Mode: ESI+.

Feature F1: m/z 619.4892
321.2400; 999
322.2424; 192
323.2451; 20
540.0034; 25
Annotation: Best ion formula, uncertain: C36H68NaO6+. Eluted at 640 s.

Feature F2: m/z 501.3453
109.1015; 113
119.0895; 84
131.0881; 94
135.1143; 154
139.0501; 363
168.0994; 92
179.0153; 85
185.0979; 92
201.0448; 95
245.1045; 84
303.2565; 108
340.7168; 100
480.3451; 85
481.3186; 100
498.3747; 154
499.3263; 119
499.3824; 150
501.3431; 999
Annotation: Low-mass fragments fit 109.1015 C8H13+. Eluted at 633 s.

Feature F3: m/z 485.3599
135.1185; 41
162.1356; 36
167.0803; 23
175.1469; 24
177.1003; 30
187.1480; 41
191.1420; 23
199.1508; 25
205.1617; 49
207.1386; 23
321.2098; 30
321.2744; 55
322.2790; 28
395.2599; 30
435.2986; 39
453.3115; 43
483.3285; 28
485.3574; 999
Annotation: Best ion formula, uncertain: C31H49O4+. A better scan would help confirm this. Eluted at 629 s.

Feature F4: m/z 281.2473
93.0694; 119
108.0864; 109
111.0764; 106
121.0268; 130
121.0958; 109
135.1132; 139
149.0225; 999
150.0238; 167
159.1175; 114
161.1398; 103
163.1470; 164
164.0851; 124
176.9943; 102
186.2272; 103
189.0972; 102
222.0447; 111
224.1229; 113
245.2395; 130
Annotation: Best ion formula, uncertain: C18H33O2+. Some main peaks are unassigned, so the spectrum may be mixed. Eluted at 634 s.

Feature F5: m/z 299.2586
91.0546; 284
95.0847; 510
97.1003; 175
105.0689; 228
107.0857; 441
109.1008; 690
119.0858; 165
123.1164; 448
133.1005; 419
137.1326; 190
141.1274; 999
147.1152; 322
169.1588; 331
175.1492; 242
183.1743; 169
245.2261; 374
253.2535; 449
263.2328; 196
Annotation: Best ion formula, uncertain: C18H35O3+. Likely class: Fatty Acyls. Eluted at 637 s.
Assigned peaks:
  91.0546 C7H7+
  95.0847 C7H11+
  97.1003 C7H13+
  105.0689 C8H9+ loss of C10H26O3
  107.0857 C8H11+ loss of C10H24O3
  109.1008 C8H13+ loss of C10H22O3
  119.0858 C9H11+ loss of C9H24O3
  123.1164 C9H15+ loss of C9H20O3
  133.1005 C10H13+ loss of C8H22O3
  137.1326 C10H17+ loss of C8H18O3
  141.1274 C9H17O+ loss of C9H18O2
  169.1588 C11H21O+ loss of C7H14O2
  183.1743 C12H23O+ loss of C6H12O2
  245.2261 C18H29+ loss of 3 H2O
  253.2535 C17H33O+ loss of CH2O2

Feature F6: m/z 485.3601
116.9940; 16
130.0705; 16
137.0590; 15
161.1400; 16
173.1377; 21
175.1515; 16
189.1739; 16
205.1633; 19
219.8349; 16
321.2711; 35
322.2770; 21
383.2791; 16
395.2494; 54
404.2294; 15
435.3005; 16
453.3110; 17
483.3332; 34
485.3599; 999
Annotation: Best ion formula, uncertain: C31H49O4+. A better scan would help confirm this. Eluted at 630 s.

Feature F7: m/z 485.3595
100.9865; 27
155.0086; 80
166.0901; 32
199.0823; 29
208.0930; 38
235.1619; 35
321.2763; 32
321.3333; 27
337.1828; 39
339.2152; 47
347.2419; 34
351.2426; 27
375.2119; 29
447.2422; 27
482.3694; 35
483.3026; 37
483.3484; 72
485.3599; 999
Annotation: Best ion formula, uncertain: C31H49O4+. A better scan would help confirm this. Eluted at 624 s.

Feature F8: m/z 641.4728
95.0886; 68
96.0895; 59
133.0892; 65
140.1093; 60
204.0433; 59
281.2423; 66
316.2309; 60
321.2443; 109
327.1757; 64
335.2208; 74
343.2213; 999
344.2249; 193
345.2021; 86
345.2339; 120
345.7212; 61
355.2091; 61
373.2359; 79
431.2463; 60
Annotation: Best ion formula, uncertain: C38H66NaO6+. Eluted at 641 s.
Assigned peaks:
  281.2423 C16H34NaO2+
  343.2213 C20H32NaO3+
  345.2021 C19H30NaO4+

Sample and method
Organisms in the study include: Homo sapiens, Rattus norvegicus
Acquired on: maXis
Preparation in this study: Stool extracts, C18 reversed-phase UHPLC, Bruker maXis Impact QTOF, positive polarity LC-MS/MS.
Material: stool
Method: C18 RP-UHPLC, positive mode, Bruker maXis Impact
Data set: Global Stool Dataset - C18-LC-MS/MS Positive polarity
Keywords: Stool
Repository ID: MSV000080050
